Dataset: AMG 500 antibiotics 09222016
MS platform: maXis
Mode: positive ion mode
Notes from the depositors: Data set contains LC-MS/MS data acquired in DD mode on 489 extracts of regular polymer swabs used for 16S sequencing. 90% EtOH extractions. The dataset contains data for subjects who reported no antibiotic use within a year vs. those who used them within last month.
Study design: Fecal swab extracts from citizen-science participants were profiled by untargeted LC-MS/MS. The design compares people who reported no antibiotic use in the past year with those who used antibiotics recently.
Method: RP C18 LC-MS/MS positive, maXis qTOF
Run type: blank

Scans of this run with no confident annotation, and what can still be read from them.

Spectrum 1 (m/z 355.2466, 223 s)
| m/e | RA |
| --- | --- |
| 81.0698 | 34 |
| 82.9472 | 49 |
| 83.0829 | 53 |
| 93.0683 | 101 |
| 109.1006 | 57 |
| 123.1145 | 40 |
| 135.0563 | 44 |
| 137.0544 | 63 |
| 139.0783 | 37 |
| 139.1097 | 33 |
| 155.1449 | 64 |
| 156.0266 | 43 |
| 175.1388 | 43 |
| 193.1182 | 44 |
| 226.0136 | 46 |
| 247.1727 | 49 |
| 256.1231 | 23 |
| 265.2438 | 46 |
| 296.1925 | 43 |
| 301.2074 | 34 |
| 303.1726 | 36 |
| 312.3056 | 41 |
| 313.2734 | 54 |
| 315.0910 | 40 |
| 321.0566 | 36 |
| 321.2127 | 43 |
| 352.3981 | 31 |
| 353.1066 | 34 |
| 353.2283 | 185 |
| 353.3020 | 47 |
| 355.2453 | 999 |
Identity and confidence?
Composition C18H36NaO5+; not identified further. Another ion of the same compound would help confirm this.

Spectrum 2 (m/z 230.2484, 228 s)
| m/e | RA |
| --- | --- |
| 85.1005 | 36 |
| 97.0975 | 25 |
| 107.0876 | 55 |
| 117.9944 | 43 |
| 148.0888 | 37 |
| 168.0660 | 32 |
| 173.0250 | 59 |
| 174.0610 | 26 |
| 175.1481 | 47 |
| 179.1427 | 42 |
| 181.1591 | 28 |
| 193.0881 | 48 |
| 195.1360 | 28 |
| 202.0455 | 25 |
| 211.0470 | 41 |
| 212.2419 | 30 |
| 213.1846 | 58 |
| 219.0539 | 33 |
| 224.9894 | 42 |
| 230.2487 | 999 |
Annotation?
Best ion formula, uncertain: C14H32NO+. A better scan would help confirm this.

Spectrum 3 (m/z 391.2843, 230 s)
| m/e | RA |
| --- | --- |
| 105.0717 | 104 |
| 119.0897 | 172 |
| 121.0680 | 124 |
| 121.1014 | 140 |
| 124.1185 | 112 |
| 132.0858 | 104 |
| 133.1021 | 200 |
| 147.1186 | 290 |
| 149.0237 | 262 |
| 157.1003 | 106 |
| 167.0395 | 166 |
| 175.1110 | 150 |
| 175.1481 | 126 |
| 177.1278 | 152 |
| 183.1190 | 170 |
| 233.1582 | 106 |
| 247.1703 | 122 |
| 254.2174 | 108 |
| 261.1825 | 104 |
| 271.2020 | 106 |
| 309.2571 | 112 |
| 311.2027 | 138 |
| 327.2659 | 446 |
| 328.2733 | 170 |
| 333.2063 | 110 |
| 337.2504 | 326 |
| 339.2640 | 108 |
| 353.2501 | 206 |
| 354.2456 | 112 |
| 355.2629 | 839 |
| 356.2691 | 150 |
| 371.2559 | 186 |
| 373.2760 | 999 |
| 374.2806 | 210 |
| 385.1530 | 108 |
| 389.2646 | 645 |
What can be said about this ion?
C24H39O4+; most likely C24H38O4 as [M+H]+. No structure assigned.

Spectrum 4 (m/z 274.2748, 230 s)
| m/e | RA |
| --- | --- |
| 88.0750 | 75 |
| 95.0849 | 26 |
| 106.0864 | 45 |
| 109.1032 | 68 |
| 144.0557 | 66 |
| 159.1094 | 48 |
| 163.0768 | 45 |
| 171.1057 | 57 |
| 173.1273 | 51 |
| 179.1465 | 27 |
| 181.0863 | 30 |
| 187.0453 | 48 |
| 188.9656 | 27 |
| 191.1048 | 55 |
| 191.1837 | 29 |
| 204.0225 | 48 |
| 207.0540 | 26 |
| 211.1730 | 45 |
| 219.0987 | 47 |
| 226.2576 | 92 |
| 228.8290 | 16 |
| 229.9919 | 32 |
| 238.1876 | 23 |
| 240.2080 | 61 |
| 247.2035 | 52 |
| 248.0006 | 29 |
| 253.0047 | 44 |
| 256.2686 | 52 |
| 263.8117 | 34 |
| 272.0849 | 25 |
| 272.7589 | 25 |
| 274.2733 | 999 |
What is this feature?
Best ion formula, uncertain: C16H36NO2+.

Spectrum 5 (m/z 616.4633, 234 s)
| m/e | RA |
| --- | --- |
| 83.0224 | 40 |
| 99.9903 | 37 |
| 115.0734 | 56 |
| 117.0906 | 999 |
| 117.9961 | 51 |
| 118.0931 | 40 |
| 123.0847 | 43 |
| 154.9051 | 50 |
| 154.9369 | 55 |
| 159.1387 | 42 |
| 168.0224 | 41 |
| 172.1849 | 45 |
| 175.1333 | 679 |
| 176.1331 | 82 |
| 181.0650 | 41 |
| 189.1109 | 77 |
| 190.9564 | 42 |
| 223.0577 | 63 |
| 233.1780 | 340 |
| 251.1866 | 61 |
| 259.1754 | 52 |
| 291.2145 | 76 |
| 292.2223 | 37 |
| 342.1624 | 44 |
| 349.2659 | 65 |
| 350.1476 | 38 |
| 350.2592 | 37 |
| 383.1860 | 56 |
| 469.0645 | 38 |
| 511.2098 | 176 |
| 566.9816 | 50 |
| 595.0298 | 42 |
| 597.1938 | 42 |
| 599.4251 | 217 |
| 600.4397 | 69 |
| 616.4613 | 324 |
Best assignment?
Best ion formula, uncertain: C30H66NO11+.
Peak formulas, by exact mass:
  117.0906 C6H13O2+
  159.1387 C9H19O2+
  175.1333 C9H19O3+
  181.0650 C13H9O+
  189.1109 C9H17O4+
  233.1780 C15H23NO+•
  251.1866 C12H27O5+
  616.4613 C30H66NO11+ (precursor)

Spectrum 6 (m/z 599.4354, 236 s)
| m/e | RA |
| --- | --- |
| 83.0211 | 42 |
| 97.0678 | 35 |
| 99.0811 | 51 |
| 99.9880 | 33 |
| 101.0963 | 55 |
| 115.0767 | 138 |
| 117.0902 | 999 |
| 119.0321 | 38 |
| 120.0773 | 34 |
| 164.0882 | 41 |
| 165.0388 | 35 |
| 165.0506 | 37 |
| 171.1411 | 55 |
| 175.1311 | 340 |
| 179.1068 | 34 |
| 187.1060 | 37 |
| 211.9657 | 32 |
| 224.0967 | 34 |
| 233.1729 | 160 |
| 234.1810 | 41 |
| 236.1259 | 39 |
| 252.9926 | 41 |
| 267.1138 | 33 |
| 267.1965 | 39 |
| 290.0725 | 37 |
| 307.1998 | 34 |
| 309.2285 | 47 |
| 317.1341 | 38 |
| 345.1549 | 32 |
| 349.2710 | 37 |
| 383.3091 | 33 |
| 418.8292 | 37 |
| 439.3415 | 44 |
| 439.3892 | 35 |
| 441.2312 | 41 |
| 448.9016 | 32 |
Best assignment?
[M+H]+ of C30H62O11; best candidate, uncertain: PPG (10), CC(O)COC(C)COC(C)COC(C)COC(C)COC(C)COC(C)COC(C)COC(C)COC(C)CO. Likely class: Organooxygen compounds.
Peak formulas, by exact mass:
  99.0811 C6H11O+
  101.0963 C6H13O+
  117.0902 C6H13O2+
  309.2285 C15H33O6+
Candidates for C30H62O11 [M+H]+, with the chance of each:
  PPG (10), CC(O)COC(C)COC(C)COC(C)COC(C)COC(C)COC(C)COC(C)COC(C)COC(C)CO: 0.60
  CC(O)COC(C)COC(C)COC(C)COC(C)COCC(C)OCC(C)OCC(C)OCC(C)OCC(C)O: 0.18
  other: 0.22

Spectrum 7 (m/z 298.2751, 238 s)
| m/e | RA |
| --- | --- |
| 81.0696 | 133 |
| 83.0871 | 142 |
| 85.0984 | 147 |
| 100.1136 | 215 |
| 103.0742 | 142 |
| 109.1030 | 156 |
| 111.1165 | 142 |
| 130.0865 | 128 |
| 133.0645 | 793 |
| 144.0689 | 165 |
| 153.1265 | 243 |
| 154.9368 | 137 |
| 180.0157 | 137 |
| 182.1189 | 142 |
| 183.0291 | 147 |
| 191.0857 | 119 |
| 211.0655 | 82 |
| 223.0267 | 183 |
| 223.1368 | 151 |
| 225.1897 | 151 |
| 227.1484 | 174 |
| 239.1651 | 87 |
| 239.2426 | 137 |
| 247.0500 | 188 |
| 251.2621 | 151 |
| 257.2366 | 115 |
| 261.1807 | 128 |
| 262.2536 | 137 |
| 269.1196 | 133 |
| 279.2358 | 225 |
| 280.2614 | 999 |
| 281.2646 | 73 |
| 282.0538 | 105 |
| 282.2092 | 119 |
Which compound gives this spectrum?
Composition C18H36NO2+; not identified further.

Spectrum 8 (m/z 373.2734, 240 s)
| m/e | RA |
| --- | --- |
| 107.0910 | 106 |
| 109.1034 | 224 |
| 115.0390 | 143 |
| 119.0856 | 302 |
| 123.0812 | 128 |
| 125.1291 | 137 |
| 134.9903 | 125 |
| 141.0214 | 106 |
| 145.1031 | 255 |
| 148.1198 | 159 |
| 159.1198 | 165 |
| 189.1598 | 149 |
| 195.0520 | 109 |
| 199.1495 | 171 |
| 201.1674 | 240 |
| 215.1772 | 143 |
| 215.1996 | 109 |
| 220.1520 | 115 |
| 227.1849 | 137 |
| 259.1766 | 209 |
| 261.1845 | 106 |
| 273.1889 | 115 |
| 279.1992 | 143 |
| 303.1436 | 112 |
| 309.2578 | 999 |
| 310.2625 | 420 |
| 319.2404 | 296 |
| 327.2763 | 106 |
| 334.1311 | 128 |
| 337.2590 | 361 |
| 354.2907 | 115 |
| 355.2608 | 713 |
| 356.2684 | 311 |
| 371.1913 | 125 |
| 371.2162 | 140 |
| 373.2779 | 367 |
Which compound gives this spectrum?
Composition C24H37O3+; not identified further.

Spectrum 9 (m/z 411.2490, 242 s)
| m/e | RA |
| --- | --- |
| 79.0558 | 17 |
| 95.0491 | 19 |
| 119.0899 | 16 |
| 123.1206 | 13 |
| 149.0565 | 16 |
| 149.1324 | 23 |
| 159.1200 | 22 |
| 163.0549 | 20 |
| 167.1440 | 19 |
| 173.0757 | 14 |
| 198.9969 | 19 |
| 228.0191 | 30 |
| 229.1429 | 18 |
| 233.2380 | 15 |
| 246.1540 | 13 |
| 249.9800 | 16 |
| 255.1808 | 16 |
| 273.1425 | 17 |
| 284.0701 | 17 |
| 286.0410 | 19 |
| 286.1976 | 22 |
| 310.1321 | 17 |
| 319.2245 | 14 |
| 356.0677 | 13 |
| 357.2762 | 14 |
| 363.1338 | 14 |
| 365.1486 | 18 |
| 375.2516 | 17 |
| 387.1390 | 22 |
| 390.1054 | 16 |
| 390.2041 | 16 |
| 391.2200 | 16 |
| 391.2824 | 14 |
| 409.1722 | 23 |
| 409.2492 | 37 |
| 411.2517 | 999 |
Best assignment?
Best ion formula, uncertain: C24H36NaO4+. A better scan would help confirm this.

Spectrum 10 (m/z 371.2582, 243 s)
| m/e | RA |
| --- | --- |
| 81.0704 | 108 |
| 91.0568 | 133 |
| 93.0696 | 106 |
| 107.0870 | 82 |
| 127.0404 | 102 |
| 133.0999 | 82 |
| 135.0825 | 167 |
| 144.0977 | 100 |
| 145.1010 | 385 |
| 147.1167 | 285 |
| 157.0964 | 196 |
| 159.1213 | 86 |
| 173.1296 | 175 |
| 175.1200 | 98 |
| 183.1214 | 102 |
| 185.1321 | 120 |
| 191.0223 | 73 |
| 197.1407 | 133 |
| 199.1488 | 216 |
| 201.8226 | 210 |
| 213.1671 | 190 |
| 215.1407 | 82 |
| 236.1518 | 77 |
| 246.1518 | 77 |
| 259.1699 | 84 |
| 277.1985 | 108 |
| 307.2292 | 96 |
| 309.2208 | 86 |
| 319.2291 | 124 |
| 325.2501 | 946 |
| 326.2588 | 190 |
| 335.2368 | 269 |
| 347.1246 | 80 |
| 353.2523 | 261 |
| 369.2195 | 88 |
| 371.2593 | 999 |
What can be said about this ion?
Composition C24H35O3+; not identified further.

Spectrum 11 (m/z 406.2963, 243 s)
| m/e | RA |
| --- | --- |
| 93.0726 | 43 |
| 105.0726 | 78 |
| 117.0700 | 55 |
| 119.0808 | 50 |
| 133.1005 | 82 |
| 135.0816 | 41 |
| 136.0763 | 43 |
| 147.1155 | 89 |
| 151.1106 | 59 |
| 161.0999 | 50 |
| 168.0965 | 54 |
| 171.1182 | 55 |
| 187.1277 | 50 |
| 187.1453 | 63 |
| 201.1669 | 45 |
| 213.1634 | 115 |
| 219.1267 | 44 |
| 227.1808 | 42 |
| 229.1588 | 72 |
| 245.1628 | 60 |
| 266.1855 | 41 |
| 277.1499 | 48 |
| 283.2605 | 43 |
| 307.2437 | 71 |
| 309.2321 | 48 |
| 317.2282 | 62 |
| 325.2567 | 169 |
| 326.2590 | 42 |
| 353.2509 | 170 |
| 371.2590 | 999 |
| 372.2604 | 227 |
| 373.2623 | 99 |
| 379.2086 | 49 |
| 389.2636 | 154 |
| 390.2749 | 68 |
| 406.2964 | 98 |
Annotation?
C24H40NO4+; most likely C24H36O4 as [M+NH4]+. No structure assigned.
Peak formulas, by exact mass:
  117.0700 C9H9+
  133.1005 C10H13+
  151.1106 C10H15O+
  213.1634 C16H21+
  227.1808 C17H23+
  229.1588 C16H21O+
  307.2437 C23H31+ loss of CH9NO4
  317.2282 C24H29+ loss of H11NO4
  371.2590 C24H35O3+ loss of H2O + NH3
  406.2964 C24H40NO4+ (precursor)
Candidates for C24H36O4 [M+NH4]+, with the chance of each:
  3,12-Diketocholanic acid, CC(CCC(=O)O)C1CCC2C3CCC4CC(=O)CCC4(C)C3CC(=O)C12C: 0.32
  3,7-Diketocholanic acid, CC(CCC(=O)O)C1CCC2C3C(=O)CC4CC(=O)CCC4(C)C3CCC12C: 0.08
  7,12-Dioxo-5beta-cholan-24-oic acid, CC(CCC(=O)O)C1CCC2C3C(=O)CC4CCCCC4(C)C3CC(=O)C12C: 0.03
  other: 0.57

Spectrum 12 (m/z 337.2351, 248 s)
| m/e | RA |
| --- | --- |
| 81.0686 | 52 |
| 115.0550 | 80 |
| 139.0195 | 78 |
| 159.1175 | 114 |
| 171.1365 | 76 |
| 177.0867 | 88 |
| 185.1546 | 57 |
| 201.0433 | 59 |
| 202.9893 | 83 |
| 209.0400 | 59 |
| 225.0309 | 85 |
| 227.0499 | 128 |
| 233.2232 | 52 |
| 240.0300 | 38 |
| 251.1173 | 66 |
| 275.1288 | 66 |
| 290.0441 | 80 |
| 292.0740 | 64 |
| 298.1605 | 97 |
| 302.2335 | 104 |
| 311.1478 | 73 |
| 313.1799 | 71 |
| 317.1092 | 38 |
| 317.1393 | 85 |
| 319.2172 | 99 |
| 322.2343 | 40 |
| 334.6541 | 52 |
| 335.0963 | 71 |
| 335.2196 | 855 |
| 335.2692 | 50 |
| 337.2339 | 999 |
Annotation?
Best ion formula, uncertain: C18H34NaO4+.

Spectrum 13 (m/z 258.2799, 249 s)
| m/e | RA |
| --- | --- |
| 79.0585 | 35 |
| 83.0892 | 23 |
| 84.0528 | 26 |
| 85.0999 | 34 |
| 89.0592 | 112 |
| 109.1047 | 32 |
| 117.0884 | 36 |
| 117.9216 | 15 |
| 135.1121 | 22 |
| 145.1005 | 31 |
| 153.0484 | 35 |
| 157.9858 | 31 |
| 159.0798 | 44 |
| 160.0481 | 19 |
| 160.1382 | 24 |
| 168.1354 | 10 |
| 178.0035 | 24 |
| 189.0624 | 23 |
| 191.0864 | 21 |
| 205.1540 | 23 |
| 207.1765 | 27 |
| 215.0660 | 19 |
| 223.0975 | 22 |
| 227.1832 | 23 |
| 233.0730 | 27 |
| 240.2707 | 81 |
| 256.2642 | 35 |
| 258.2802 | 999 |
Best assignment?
Best ion formula, uncertain: C16H36NO+.

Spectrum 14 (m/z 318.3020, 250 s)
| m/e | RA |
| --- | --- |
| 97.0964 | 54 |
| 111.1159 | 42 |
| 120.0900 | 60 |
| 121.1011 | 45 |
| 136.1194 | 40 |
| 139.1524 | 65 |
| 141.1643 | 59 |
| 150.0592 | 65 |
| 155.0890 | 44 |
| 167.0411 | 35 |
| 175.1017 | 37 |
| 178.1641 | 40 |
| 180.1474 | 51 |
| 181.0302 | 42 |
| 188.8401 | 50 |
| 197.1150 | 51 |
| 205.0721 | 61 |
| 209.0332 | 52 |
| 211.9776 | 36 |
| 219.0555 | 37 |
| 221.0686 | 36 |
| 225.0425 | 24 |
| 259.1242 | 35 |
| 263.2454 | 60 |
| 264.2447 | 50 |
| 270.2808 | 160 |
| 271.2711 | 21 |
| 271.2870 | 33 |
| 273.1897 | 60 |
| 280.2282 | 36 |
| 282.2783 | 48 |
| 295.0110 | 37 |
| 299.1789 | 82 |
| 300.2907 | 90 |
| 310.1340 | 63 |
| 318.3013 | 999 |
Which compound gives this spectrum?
Best ion formula, uncertain: C18H40NO3+. A better scan would help confirm this.

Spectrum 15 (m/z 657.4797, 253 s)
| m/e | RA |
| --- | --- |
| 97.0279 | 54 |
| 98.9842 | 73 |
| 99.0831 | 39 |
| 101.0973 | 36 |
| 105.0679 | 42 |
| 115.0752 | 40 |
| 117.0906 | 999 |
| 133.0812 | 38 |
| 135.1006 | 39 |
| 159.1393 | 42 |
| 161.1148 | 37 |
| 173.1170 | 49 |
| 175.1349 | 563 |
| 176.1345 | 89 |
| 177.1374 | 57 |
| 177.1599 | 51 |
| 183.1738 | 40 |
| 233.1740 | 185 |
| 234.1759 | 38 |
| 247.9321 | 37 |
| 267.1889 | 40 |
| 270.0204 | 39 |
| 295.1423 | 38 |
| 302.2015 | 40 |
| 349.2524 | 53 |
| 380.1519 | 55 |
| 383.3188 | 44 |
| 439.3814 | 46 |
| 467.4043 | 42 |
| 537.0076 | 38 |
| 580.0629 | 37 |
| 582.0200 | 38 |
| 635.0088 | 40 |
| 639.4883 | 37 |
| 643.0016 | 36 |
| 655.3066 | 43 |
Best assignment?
[M+H]+ of C33H68O12, probably PPG (11), CC(O)COC(C)COC(C)COC(C)COC(C)COC(C)COC(C)COC(C)COC(C)COC(C)COC(C)CO.
Peak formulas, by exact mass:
  97.0279 C5H5O2+
  115.0752 C6H11O2+
  117.0906 C6H13O2+
  173.1170 C9H17O3+
  183.1738 C12H23O+
  233.1740 C12H25O4+
  349.2524 C25H33O+
Candidates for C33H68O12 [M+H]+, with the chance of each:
  PPG (11), CC(O)COC(C)COC(C)COC(C)COC(C)COC(C)COC(C)COC(C)COC(C)COC(C)COC(C)CO: 0.83
  other: 0.17

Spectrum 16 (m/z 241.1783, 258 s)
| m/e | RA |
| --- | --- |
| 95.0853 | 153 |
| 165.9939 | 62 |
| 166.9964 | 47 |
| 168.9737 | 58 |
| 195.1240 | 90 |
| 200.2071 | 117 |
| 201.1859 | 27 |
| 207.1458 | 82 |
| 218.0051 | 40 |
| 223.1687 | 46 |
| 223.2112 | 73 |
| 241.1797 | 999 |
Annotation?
Precursor loses H2O to 223.1687. By mass alone: 95.0853 C7H11+. No formula scored well. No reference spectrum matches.
